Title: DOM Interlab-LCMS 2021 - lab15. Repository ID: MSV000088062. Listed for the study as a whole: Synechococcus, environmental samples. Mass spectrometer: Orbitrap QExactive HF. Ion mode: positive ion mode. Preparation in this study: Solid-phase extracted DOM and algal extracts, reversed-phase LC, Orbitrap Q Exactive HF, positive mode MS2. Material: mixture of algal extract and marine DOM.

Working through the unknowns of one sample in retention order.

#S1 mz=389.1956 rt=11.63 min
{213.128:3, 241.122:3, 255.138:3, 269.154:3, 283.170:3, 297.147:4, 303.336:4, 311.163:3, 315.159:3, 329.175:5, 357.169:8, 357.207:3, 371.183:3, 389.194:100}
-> Precursor loses CH4O to 357.169, C2H4O2 to 329.175.

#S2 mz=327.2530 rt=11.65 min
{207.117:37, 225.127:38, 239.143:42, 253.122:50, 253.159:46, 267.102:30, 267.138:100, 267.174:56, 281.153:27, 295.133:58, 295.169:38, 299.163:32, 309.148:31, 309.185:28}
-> Ion formula C19H35O4+; adduct and structure open. A better scan would help confirm this.

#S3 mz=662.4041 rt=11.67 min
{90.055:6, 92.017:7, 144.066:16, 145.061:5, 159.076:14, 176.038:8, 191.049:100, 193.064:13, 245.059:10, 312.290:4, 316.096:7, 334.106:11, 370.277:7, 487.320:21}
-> Small ions: 159.076 C6H11N2O3+, 145.061 C5H9N2O3+, 144.066 C6H10NO3+, 90.055 C3H8NO2+.

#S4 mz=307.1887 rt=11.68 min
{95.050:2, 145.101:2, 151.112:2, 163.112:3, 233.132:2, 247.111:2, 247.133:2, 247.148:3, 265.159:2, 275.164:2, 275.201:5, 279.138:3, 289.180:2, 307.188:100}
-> Ion formula probably C16H28NaO4+. The call may need more than this one scan. (p = 0.71).
Peak assignments: 307.188 = C16H28NaO4+ (precursor); 163.112 = C11H15O+; 151.112 = C10H15O+; 145.101 = C11H13+; 95.050 = C6H7O+

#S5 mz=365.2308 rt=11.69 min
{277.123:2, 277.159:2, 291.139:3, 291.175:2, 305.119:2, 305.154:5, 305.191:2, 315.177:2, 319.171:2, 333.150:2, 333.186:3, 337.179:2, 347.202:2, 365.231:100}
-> Unassigned.

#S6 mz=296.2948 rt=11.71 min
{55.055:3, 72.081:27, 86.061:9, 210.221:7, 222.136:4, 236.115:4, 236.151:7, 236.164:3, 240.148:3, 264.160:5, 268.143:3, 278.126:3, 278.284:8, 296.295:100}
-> Ion formula probably C19H38NO+. (p = 0.89).
Peak assignments: 296.295 = C19H38NO+ (precursor); 278.284 = C19H36N+ (H2O lost); 210.221 = C14H28N+ (C5H10O lost); 86.061 = C4H8NO+; 72.081 = C4H10N+; 55.055 = C4H7+

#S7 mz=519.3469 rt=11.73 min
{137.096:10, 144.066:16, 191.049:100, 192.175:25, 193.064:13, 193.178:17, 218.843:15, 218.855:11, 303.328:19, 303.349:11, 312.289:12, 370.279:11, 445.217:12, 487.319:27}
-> Small ions: 144.066 C6H10NO3+, 137.096 C9H13O+.

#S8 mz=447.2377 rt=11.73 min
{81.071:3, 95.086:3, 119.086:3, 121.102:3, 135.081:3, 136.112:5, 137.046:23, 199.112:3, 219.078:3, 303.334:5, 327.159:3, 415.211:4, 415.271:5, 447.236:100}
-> Precursor loses CH4O to 415.211. Small ions: 137.046 C5H5N4O+, 136.112 C9H14N+, 135.081 C9H11O+, 121.102 C9H13+, 119.086 C9H11+, 95.086 C7H11+, 81.071 C6H9+.
